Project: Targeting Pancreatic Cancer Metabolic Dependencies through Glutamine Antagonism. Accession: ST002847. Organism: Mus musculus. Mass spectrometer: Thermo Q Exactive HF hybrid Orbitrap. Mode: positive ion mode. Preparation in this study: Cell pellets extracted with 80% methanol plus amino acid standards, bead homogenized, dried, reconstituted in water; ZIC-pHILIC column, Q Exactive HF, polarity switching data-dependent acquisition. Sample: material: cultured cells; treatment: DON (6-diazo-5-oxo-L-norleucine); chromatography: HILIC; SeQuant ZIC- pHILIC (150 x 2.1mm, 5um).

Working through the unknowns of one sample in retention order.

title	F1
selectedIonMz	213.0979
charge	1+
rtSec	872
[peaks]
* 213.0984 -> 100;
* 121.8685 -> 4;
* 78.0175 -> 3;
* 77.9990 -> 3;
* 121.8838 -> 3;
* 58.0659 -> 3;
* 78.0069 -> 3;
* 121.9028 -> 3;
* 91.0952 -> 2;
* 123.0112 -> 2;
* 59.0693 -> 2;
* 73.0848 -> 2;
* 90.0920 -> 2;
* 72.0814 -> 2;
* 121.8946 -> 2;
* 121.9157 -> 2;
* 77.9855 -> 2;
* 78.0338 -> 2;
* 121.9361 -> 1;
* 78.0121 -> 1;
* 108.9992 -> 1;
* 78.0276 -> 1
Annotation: Ion formula C7H18NO4S+; adduct and structure open. The selected precursor is its M+1 isotope peak.

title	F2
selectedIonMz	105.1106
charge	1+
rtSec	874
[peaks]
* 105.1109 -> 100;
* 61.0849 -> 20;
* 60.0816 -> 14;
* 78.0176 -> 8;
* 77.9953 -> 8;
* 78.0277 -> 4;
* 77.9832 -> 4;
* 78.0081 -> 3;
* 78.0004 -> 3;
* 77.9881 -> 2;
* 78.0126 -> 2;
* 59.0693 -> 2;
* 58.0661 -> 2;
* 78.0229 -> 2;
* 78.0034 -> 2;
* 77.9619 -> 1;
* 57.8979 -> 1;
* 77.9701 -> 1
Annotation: Mass differences fit C2H6O to 59.0693. No formula scored well. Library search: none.

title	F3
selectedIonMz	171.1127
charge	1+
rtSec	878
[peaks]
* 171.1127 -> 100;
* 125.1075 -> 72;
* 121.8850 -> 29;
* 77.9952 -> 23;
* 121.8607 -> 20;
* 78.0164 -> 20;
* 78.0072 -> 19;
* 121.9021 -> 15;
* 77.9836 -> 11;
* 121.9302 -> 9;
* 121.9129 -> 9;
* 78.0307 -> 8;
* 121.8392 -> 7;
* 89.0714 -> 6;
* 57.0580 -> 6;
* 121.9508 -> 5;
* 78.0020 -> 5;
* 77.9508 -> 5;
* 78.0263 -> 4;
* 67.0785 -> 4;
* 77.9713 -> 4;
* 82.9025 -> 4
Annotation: Likely formula C8H14N2O2 ([M+H]+, ion C8H15N2O2+).

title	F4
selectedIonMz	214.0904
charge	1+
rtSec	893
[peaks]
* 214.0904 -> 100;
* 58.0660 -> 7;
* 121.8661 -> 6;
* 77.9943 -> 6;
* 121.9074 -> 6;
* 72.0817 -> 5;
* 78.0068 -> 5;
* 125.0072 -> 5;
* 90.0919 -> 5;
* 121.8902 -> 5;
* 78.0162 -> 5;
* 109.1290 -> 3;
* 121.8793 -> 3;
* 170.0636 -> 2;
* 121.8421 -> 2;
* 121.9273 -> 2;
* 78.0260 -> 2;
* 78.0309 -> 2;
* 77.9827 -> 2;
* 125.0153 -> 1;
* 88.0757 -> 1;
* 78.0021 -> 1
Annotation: No formula scored well. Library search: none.

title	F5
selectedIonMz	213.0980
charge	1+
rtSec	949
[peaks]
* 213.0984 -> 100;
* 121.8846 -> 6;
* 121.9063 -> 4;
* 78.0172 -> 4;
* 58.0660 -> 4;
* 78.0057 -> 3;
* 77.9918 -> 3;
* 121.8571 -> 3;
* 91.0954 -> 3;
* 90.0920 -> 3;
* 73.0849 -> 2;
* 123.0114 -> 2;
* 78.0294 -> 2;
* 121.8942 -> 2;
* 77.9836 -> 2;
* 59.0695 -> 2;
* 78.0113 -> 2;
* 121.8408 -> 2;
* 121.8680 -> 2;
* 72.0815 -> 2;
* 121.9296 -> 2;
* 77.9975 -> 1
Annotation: Ion formula C7H18NO4S+; adduct and structure open. The selected precursor is its M+1 isotope peak.

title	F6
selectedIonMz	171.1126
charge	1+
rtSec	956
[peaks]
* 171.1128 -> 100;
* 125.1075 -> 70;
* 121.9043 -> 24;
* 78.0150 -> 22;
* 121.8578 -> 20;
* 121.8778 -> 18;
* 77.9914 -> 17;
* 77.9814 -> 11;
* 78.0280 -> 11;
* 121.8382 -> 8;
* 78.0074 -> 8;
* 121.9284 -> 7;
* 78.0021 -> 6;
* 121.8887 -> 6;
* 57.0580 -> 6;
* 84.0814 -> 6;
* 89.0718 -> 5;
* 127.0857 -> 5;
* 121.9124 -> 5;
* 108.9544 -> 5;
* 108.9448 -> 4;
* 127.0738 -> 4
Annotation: Ion formula C8H15N2O2+; adduct and structure open.

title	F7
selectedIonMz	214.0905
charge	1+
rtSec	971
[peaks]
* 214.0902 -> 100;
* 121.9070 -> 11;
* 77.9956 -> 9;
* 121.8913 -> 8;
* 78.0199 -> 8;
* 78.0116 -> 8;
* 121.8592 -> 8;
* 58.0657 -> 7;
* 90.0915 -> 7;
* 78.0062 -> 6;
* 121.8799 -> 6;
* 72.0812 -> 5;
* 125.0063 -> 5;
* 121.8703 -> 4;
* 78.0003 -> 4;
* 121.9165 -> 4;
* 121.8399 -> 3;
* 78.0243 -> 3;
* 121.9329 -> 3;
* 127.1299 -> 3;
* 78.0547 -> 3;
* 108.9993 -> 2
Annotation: No formula scored well. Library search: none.

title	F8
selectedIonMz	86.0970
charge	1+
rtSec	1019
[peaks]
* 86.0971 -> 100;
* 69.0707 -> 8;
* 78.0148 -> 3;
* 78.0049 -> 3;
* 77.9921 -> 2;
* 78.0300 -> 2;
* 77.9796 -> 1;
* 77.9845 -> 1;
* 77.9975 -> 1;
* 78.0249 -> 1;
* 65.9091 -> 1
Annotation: Tentative composition C5H12N+.

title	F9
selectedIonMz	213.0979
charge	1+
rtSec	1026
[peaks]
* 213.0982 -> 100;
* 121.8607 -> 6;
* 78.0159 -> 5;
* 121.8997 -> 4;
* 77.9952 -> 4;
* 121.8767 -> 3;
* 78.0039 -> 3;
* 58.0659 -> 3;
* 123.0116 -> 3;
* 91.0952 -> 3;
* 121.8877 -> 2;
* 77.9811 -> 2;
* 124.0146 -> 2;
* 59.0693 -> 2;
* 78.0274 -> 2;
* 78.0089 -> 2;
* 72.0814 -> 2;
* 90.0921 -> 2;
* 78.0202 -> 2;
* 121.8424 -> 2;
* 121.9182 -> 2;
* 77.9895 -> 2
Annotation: Ion formula C7H18NO4S+; adduct and structure open. The selected precursor is its M+1 isotope peak.

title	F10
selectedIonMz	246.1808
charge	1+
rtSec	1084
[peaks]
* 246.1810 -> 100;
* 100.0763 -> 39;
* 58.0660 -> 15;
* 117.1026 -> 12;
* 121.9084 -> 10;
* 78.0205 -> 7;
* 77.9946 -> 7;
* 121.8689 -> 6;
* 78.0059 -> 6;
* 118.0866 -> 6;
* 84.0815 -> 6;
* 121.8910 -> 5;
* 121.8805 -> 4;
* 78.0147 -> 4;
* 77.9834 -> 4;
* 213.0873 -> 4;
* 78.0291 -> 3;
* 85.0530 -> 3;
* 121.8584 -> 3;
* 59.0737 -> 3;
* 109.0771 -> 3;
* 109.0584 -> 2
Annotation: Tentative composition C11H24N3O3+. This spectrum alone may not be enough to confirm it.
Ranked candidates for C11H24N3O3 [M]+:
  C[N+](C)(C)CC(=O)NCCCCC(N)C(=O)O (0.18)
  C[N+](C)(C)CC(=O)NC(CCCCN)C(=O)O (in silico) (0.04)
  other (0.78)
Peak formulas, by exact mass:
  58.0660 C3H8N+ loss of C8H16N2O3
  84.0815 C5H10N+ loss of C6H14N2O3
  100.0763 C5H10NO+ loss of C6H14N2O2
  109.0771 C6H9N2+ loss of C5H15NO3
  117.1026 C5H13N2O+ loss of C6H11NO2
  118.0866 C5H12NO2+ loss of C6H12N2O
  246.1810 precursor

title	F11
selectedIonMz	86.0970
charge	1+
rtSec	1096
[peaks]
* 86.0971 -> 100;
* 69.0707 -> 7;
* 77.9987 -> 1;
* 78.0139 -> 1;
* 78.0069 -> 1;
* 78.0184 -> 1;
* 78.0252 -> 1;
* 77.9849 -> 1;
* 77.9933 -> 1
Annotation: Tentative composition C5H12N+.
Peak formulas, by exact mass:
  69.0707 C5H9+ loss of NH3
  86.0971 precursor

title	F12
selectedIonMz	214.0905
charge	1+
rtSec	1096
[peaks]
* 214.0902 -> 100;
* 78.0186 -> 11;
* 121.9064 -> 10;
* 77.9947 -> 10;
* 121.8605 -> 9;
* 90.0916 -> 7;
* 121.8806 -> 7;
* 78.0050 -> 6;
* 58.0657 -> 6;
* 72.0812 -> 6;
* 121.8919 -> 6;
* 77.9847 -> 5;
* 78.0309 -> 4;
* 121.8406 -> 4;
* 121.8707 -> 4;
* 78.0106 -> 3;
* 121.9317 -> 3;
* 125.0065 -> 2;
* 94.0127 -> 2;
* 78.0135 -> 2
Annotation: No formula scored well. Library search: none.

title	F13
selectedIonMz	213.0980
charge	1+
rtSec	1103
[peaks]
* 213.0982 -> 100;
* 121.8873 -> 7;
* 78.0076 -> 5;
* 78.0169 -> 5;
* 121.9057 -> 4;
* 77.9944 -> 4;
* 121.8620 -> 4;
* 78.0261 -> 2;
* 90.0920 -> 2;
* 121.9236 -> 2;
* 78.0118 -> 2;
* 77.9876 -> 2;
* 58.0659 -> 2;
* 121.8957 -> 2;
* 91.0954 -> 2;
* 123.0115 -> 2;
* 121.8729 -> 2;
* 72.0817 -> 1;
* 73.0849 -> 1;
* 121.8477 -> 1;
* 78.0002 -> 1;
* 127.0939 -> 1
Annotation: Tentative composition C7H18NO4S+. The selected precursor is its M+1 isotope peak.

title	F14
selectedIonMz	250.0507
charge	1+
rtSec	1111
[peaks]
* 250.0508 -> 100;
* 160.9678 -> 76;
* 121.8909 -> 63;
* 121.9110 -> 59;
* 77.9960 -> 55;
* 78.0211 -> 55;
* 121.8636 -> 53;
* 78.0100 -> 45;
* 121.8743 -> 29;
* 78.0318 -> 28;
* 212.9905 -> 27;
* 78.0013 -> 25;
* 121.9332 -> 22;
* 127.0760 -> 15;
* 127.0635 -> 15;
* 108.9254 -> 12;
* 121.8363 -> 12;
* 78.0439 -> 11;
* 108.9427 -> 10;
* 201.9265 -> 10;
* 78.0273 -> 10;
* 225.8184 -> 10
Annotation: Reads as inorganic or metal-containing ion. This scan alone may not settle the call.

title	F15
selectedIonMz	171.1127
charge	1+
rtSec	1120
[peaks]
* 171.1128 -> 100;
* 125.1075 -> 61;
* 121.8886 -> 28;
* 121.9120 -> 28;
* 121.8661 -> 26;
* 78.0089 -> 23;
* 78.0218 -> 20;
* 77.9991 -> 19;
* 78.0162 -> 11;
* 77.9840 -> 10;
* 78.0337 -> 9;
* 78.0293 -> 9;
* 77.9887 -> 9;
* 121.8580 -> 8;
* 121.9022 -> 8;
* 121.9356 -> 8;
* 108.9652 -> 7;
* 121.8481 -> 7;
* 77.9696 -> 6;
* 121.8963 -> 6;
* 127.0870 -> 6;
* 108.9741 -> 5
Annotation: Likely formula C8H14N2O2 ([M+H]+, ion C8H15N2O2+).

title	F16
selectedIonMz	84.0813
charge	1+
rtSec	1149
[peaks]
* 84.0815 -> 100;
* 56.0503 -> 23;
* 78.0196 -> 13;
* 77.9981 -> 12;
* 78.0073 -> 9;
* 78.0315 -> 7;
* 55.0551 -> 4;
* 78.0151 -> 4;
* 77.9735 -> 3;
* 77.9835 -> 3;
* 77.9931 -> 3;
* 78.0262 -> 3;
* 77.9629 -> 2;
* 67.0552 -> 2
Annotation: Likely formula C5H9N ([M+H]+, ion C5H10N+).

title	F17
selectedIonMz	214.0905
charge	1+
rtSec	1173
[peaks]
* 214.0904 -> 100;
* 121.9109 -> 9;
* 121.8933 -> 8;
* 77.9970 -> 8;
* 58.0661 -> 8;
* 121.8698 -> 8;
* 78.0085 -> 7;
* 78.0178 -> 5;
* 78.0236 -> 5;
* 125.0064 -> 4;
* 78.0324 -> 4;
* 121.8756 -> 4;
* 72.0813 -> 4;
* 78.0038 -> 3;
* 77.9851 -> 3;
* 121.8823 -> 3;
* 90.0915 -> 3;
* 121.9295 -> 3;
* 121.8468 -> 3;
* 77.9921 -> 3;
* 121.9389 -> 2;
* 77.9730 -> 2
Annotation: No formula scored well. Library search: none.

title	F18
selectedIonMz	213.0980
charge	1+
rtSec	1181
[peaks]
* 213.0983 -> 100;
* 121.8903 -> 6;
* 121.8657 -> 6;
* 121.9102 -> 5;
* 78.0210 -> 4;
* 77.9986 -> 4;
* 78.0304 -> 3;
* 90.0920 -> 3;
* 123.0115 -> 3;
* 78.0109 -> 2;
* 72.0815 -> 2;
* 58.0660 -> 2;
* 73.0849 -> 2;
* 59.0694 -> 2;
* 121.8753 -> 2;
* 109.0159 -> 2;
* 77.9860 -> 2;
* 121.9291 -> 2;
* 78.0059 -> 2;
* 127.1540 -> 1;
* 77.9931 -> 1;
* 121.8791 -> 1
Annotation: Ion formula C7H18NO4S+; adduct and structure open. The selected precursor is its M+1 isotope peak.

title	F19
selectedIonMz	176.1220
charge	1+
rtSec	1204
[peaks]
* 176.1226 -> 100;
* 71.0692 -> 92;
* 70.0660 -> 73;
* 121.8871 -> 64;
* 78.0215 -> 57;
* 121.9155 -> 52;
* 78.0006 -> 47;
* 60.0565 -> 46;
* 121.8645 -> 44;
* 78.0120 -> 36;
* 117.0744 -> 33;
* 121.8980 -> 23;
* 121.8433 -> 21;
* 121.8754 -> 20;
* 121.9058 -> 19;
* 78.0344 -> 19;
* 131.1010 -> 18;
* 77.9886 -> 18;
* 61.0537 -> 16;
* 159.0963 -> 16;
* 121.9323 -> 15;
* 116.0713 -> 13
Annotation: Mass differences fit NH3 to 159.0963, CH3NO to 131.1010. No formula scored well. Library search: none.

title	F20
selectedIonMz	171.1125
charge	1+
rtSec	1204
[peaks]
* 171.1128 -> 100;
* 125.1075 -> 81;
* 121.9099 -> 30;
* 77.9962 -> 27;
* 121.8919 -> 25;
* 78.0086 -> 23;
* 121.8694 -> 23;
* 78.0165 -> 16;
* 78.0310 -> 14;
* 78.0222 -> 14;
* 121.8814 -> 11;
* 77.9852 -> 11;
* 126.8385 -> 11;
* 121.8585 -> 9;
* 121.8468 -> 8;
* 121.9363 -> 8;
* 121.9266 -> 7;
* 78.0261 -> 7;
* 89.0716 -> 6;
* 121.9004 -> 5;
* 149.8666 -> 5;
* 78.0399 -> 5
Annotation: Likely formula C8H14N2O2 ([M+H]+, ion C8H15N2O2+).

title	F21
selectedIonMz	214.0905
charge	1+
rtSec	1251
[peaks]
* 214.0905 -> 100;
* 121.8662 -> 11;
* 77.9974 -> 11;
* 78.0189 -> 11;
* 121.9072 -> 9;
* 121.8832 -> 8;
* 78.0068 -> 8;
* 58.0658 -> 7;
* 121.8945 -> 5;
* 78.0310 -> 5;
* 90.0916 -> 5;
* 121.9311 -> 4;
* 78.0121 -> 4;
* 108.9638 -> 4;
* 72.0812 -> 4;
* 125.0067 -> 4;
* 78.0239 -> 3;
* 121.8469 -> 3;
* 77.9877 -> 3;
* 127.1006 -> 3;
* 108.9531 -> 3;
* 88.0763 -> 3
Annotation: No formula scored well. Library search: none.

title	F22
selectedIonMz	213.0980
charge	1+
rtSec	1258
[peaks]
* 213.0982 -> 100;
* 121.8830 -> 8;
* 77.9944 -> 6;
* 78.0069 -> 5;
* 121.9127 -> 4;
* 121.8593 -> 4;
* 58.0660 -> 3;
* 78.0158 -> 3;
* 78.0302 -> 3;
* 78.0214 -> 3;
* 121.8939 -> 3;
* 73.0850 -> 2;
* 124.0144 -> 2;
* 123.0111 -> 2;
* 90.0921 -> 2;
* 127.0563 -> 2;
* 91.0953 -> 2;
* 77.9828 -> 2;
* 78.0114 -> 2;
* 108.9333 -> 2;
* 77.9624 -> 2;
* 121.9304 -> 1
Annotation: Ion formula C7H18NO4S+; adduct and structure open. The selected precursor is its M+1 isotope peak.
